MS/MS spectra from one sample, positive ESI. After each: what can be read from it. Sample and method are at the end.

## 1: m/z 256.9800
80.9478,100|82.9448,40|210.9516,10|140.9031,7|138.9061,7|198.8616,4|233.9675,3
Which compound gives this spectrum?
Likely inorganic or metal-containing ion. RT = 0.6 min

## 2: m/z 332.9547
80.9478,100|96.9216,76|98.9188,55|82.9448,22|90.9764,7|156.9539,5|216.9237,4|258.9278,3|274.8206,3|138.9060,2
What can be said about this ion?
Likely inorganic or metal-containing ion. RT = 0.6 min

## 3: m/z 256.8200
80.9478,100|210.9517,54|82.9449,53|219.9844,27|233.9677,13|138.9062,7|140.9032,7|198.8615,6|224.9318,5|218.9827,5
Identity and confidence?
Likely inorganic or metal-containing ion. RT = 0.8 min

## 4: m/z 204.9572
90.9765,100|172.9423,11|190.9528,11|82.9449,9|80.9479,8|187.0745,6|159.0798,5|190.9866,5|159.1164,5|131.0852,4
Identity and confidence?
Likely inorganic or metal-containing ion. This scan alone may not settle the call. RT = 0.8 min

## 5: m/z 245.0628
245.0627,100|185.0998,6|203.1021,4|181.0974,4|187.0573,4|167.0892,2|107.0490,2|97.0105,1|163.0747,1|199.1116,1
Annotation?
Fragments with one fitting formula: 107.0490 C7H7O+. RT = 1.0 min

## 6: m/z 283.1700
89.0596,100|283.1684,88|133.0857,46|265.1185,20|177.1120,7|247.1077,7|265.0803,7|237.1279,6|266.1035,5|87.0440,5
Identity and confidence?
Fragments with one fitting formula: 89.0596 C4H9O2+, 87.0440 C4H7O2+. Commonly read as 89.0596 (polyethylene glycol unit), though other structures fit. RT = 1.1 min

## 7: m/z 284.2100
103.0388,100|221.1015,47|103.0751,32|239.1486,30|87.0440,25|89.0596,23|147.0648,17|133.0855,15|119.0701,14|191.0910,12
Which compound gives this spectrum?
Unknown. RT = 1.3 min

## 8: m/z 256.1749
89.0596,100 <C4H9O2+>|239.1484,77 <C10H23O6+ (NH3 lost)>|133.0856,69|177.1117,9 <C8H17O4+ (C2H9NO2 lost)>|151.0963,6 <C6H15O4+>|195.1225,5 <C8H19O5+ (C2H7NO lost)>|238.1413,5|175.0962,5 <C8H15O4+ (C2H11NO2 lost)>|87.0440,5 <C4H7O2+>|238.1042,3
What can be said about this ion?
Tentatively pentaethylene glycol, OCCOCCOCCOCCOCCO (C10H22O6, [M+NH4]+). RT = 1.3 min.
Ranked candidates for C10H22O6 [M+NH4]+: pentaethylene glycol, OCCOCCOCCOCCOCCO (51%); not listed (49%)

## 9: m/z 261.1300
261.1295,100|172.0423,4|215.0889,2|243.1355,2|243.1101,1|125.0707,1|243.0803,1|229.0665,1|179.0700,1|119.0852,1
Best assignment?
Best ion formula, uncertain: C10H22NaO6+. Another ion of the same compound would help confirm this. RT = 1.4 min

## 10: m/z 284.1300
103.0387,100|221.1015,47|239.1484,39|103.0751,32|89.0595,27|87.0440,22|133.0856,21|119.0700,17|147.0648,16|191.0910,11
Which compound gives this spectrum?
Fragments with one fitting formula: 119.0700 C5H11O3+, 103.0751 C5H11O2+, 103.0387 C4H7O3+, 89.0595 C4H9O2+, 87.0440 C4H7O2+. Commonly read as 89.0595 (polyethylene glycol unit), though other structures fit. RT = 1.6 min

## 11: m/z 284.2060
103.0387,100 <C4H7O3+>|239.1485,55 <C10H23O6+ (C2H7N lost)>|221.1016,49|89.0595,35 <C4H9O2+>|103.0751,33 <C5H11O2+>|133.0856,27|87.0439,21 <C4H7O2+>|147.0648,16 <C6H11O4+>|119.0701,15 <C5H11O3+>|191.0911,11
Which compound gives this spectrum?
C12H30NO6+; most likely C12H26O6 as [M+NH4]+. No structure assigned. RT = 1.7 min

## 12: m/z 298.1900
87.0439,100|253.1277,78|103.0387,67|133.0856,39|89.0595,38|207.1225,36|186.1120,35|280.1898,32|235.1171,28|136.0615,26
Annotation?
Fragments with one fitting formula: 89.0595 C4H9O2+, 87.0439 C4H7O2+. Commonly read as 89.0595 (polyethylene glycol unit), though other structures fit. RT = 2.1 min

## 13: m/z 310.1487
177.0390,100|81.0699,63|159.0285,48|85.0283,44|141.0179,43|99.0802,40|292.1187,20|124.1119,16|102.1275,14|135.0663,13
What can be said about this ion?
Fragments with one fitting formula: 124.1119 C8H14N+, 102.1275 C6H16N+, 99.0802 C6H11O+, 85.0283 C4H5O2+, 81.0699 C6H9+. RT = 2.3 min

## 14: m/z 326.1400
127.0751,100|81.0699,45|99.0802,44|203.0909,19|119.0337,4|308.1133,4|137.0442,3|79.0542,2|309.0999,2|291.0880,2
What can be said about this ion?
Fragments with one fitting formula: 127.0751 C7H11O2+, 99.0802 C6H11O+, 81.0699 C6H9+. RT = 2.4 min

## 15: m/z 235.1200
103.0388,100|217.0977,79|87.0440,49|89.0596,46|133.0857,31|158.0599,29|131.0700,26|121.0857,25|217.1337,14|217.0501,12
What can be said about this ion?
Fragments with one fitting formula: 89.0596 C4H9O2+, 87.0440 C4H7O2+. Commonly read as 89.0596 (polyethylene glycol unit), though other structures fit. RT = 2.4 min

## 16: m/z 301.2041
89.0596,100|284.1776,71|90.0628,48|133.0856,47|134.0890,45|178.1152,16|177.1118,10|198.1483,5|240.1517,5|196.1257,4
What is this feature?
Best ion formula, uncertain: C12H30NO7+. The selected precursor is its M+1 isotope peak. RT = 2.5 min

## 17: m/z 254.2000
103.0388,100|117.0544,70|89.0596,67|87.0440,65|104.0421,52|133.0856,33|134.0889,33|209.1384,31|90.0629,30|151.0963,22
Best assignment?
Not annotated. RT = 2.5 min

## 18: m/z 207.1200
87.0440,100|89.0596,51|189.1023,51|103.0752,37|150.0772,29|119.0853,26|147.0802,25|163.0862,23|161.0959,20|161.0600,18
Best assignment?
Fragments with one fitting formula: 119.0853 C9H11+. RT = 2.5 min

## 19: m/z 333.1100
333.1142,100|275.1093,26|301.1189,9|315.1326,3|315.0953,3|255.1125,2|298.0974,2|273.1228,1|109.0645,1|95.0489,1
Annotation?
Fragments with one fitting formula: 109.0645 C7H9O+, 95.0489 C6H7O+. RT = 2.8 min

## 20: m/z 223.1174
89.0595,100 <C4H9O2+>|151.0962,60 <C6H15O4+ (C3H4O2 lost)>|103.0751,56 <C5H11O2+>|133.0856,41|87.0439,28 <C4H7O2+>|103.0387,17 <C4H7O3+>|205.1349,12|177.0896,12|135.0802,11|163.0748,11
What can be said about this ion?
C9H19O6+; most likely C9H18O6 as [M+H]+. No structure assigned. RT = 2.9 min

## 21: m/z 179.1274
89.0596,100 <C4H9O2+ (C4H10O2 lost)>|117.0907,72 <C6H13O2+ (C2H6O2 lost)>|133.0856,15|179.1274,7 <C8H19O4+ precursor>|91.0752,4
What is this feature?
Tentatively 2-[2-(2-Ethoxyethoxy)ethoxy]ethanol, CCOCCOCCOCCO (C8H18O4, [M+H]+). RT = 2.9 min.
Ranked candidates for C8H18O4 [M+H]+: 2-[2-(2-Ethoxyethoxy)ethoxy]ethanol, CCOCCOCCOCCO (60%); 2-(2-(2-ethoxyethoxy)ethoxy)ethanol, COCCOCCOCCOC (10%); not listed (30%)

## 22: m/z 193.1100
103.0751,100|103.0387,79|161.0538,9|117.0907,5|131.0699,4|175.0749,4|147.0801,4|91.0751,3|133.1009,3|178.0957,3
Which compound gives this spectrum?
Unassigned. RT = 3.0 min

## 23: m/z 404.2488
87.0440,100 <C4H7O2+>|89.0596,20 <C4H9O2+>|131.0701,19 <C6H11O3+>|175.0962,14 <C8H15O4+>|133.0857,14|113.0595,11 <C6H9O2+>|195.1223,6 <C8H19O5+>|351.1997,5 <C16H31O8+ (2 H2O + NH3 lost)>|157.0858,4 <C8H13O3+>|351.1057,4
Identity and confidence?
Best ion formula, uncertain: C16H38NO10+. Another ion of the same compound would help confirm this. RT = 3.1 min

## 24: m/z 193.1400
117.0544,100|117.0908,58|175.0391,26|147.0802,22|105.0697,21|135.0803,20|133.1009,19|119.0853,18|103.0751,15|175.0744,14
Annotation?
Fragments with one fitting formula: 117.0908 C6H13O2+. RT = 3.2 min

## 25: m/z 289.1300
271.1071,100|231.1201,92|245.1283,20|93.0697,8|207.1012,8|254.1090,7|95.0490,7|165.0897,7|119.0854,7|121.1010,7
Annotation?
Fragments with one fitting formula: 119.0854 C9H11+, 95.0490 C6H7O+, 93.0697 C7H9+. RT = 3.3 min

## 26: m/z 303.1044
303.1039,100 <C11H20NaO8+ precursor>|245.0992,12 <C9H18NaO6+ (C2H2O2 lost)>|285.1218,2|109.0647,1 <C7H9O+>|268.1240,1|95.0489,1 <C6H7O+>|285.1588,1|107.0854,1 <C8H11+>|97.0646,1 <C6H9O+>|250.1156,1
What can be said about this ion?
Best ion formula, uncertain: C11H20NaO8+. RT = 3.4 min

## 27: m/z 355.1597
103.0389,100 <C4H7O3+>|99.0439,71 <C5H7O2+>|319.1198,31|338.1254,29|337.1345,27|320.1151,25|273.1123,25|291.1234,23|231.1004,18|95.0490,18 <C6H7O+>
Identity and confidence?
Best ion formula, uncertain: C14H27O10+. RT = 3.4 min

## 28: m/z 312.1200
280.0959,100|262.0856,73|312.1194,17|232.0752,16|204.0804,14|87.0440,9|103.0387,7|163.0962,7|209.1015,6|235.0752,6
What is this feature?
Fragments with one fitting formula: 163.0962 C7H15O4+, 103.0387 C4H7O3+, 87.0440 C4H7O2+. RT = 3.4 min

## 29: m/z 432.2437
89.0596,100 <C4H9O2+>|87.0440,75 <C4H7O2+>|133.0857,71|177.1118,19 <C8H17O4+>|131.0700,15 <C6H11O3+>|175.0964,12 <C8H15O4+>|415.2547,9|351.2010,8 <C16H31O8+ (CH7NO3 lost)>|379.1382,8|177.0762,7 <C7H13O5+>
What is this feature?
Best ion formula, uncertain: C17H38NO11+. RT = 3.5 min.
Ranked candidates for C17H34O11 [M+NH4]+: O=C(O)OCCOCCOCCOCCOCCOCCOCCOCCO (7%); O=C(O)C(O)COCCOCCOCCOCCOCCOCCOCCO (3%); not listed (90%)

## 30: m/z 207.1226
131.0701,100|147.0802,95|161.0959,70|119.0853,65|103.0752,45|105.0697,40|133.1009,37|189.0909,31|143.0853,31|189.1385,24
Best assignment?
Best ion formula, uncertain: C9H19O5+. RT = 3.5 min

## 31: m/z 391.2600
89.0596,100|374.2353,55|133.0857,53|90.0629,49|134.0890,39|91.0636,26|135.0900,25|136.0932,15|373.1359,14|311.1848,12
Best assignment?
Fragments with one fitting formula: 89.0596 C4H9O2+. Commonly read as 89.0596 (polyethylene glycol unit), though other structures fit. RT = 3.6 min

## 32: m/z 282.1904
101.0595,100 <C5H9O2+>|115.0751,61 <C6H11O2+>|264.1234,46|247.0985,37|103.0752,35 <C5H11O2+>|265.1089,30|229.0883,26|103.0387,23 <C4H7O3+>|89.0596,20 <C4H9O2+>|147.1013,19 <C7H15O3+>
Which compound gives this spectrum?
Best ion formula, uncertain: C12H28NO6+. Another ion of the same compound would help confirm this. RT = 3.6 min

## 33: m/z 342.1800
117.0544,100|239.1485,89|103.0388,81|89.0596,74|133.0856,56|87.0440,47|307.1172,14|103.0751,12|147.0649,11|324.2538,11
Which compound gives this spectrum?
Fragments with one fitting formula: 147.0649 C6H11O4+, 117.0544 C5H9O3+, 103.0751 C5H11O2+, 103.0388 C4H7O3+, 89.0596 C4H9O2+, 87.0440 C4H7O2+. Commonly read as 89.0596 (polyethylene glycol unit), though other structures fit. RT = 3.6 min

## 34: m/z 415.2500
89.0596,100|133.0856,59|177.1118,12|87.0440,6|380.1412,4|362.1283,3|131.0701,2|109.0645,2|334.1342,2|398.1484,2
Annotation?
Fragments with one fitting formula: 89.0596 C4H9O2+, 87.0440 C4H7O2+. Commonly read as 89.0596 (polyethylene glycol unit), though other structures fit. Ranked ion formulas (unconfirmed): C22H39O5S+ (75% of fragment height). RT = 3.7 min
